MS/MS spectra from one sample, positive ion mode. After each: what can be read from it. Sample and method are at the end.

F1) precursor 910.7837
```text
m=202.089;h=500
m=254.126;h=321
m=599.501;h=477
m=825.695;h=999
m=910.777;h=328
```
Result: Ion formula probably C56H105NNaO6+. Another ion of the same compound would help confirm this. Estimated probability 0.73. Observed at 11.5 min. Collision energy 23.
Fragment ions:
  m/z 910.777 C56H105NNaO6+ (precursor)
  m/z 825.695 C51H94NaO6+ loss of C5H11N
  m/z 599.501 C37H68NaO4+

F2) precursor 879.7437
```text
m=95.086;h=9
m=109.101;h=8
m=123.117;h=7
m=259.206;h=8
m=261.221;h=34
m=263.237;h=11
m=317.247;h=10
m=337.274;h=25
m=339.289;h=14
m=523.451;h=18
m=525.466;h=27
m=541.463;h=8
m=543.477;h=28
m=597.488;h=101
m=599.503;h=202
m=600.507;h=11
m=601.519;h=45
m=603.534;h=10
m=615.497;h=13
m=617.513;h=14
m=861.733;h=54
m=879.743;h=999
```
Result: Ion formula probably C57H99O6+. Observed at 11.5 min. Collision energy 23.
Fragment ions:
  m/z 879.743 C57H99O6+ (precursor)
  m/z 861.733 C57H97O5+ loss of H2O
  m/z 617.513 C39H69O5+
  m/z 615.497 C39H67O5+
  m/z 603.534 C39H71O4+
  m/z 601.519 C39H69O4+
  m/z 599.503 C39H67O4+
  m/z 597.488 C39H65O4+
  m/z 543.477 C36H63O3+
  m/z 525.466 C36H61O2+
  m/z 523.451 C36H59O2+
  m/z 339.289 C21H39O3+
  m/z 337.274 C21H37O3+
  m/z 317.247 C21H33O2+
  m/z 263.237 C18H31O+
  m/z 261.221 C18H29O+
  m/z 95.086 C7H11+

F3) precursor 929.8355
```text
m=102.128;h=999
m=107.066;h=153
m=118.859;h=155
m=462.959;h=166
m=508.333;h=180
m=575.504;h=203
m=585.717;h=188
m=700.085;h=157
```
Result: Ion formula probably C59H110NO6+. What was isolated is the M+1 isotope of that ion. Estimated probability 0.78. Observed at 11.7 min. Collision energy 23.

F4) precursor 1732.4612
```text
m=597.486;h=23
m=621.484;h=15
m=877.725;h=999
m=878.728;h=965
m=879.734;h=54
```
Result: Ion formula probably C110H196NaO12+. Another ion of the same compound would help confirm this. Much of the strong signal is not assigned to this ion. Observed at 11.7 min. Collision energy 23.

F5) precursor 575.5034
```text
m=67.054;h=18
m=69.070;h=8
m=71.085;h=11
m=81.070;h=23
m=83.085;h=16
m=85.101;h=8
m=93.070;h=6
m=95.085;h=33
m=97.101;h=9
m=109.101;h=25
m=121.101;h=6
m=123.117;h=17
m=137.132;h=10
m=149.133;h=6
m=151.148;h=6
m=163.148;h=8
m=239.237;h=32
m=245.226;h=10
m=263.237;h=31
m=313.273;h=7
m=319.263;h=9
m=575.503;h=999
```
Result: Ion formula probably C37H67O4+. Estimated probability 0.76. Observed at 11.7 min. Collision energy 23.
Fragment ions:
  m/z 575.503 C37H67O4+ (precursor)
  m/z 319.263 C21H35O2+
  m/z 313.273 C19H37O3+
  m/z 263.237 C18H31O+
  m/z 245.226 C18H29+
  m/z 239.237 C16H31O+
  m/z 163.148 C12H19+
  m/z 151.148 C11H19+
  m/z 149.133 C11H17+
  m/z 137.132 C10H17+
  m/z 123.117 C9H15+
  m/z 121.101 C9H13+
  m/z 109.101 C8H13+
  m/z 97.101 C7H13+
  m/z 95.085 C7H11+
  m/z 93.070 C7H9+
  m/z 85.101 C6H13+
  m/z 83.085 C6H11+
  m/z 81.070 C6H9+
  m/z 71.085 C5H11+
  m/z 69.070 C5H9+
  m/z 67.054 C5H7+

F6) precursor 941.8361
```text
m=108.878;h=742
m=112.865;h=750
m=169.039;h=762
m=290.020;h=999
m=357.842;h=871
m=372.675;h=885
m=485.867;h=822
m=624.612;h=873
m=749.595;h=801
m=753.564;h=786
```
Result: Ion formula probably C60H110NO6+. What was isolated is the M+1 isotope of that ion. Observed at 11.8 min. Collision energy 23.

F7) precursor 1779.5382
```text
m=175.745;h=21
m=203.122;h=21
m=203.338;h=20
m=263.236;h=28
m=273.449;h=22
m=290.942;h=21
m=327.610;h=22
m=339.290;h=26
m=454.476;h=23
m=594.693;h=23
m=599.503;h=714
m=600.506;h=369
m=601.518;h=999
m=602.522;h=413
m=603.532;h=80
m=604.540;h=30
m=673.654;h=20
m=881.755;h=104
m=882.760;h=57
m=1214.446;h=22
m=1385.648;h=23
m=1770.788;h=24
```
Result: The ion is C114H204NO12+. Another ion of the same compound would help confirm this. Much of the strong signal is not assigned to this ion. Observed at 11.8 min. Collision energy 23.

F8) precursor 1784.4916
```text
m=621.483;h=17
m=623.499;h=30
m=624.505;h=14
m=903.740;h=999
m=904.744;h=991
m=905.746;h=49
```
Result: The ion is C114H200NaO12+. Another ion of the same compound would help confirm this. Much of the strong signal is not assigned to this ion. Observed at 11.8 min. Collision energy 23.

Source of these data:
Source: Homo sapiens
MS platform: Thermo Orbitrap Exploris 240
Sample: material: cultured fibroblast cells; treatment: HCMV infection (TB40/E-GFP); time: 72 hours post infection; strain: HFF-hTERT fibroblasts; chromatography: Reversed phase; Phenomenex Kinetex C18 (100 x 2.1mm,2.6um); sample source: Primary human fibroblast cells (HFF)
Data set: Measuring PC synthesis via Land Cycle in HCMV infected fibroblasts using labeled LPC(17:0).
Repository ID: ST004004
